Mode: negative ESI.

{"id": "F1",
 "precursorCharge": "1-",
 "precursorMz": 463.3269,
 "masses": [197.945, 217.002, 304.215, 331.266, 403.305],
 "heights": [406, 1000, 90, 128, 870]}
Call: Ion formula probably C24H47O8-. This scan alone may not settle the call. Some main peaks are unassigned, so the spectrum may be mixed. RT 12.0 min. Collision energy 30.

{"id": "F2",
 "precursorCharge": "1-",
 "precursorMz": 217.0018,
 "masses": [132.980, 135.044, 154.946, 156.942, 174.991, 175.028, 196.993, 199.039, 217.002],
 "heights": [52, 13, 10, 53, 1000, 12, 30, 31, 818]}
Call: Formula candidates: C7H6ClN2O4- 0.22. Losses from the precursor: C2H2O to 174.991. RT 12.0 min. Collision energy 30.

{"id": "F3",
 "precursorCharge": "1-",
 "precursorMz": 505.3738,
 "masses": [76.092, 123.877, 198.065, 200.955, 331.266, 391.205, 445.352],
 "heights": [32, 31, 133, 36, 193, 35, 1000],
 "assignment": ["", "", "", "", "", "", "C25H49O6- loss of C2H4O2"]}
Call: The ion is C27H53O8-. This scan alone may not settle the call. Confidence 0.93. RT 12.0 min. Collision energy 30.

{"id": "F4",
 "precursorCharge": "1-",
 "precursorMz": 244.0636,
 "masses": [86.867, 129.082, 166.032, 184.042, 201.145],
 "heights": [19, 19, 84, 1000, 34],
 "assignment": ["", "", "C8H8NOS- loss of C2H6O3", "C8H10NO2S- loss of C2H4O2", ""]}
Call: Ion formula probably C10H14NO4S-. Confidence 0.72. RT 12.0 min. Collision energy 30.

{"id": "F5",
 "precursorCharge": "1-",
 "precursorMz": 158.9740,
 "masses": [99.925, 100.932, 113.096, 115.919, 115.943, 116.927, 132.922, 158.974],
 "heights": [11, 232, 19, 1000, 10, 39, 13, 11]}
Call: Reads as inorganic or metal-containing ion. Confidence 0.80. RT 12.0 min. Collision energy 30.

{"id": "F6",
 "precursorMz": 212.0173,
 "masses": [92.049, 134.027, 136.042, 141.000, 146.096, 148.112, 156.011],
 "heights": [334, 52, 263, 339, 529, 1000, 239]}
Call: Unassigned. The spectrum may be mixed. RT 12.0 min. Collision energy 30.

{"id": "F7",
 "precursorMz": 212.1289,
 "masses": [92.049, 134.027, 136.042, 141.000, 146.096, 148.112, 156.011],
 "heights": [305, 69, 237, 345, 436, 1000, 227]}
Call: Losses from the precursor: CH2O2 + H2O to 148.112. The spectrum may be mixed. RT 12.0 min. Collision energy 30.

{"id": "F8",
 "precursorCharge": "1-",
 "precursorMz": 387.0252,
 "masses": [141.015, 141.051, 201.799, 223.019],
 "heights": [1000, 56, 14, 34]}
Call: Probably not a sample metabolite as such: salt cluster ion, C10H15O10Na4-. Confidence 0.79. RT 12.0 min. Collision energy 30.

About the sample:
Sample origin: Homo sapiens
MS platform: Thermo Q Exactive Plus Orbitrap
Material: jejunum lumen supernatant
Time: time point 9
Method: CSH, negative mode
Sample: factor: Time point 9
Dataset: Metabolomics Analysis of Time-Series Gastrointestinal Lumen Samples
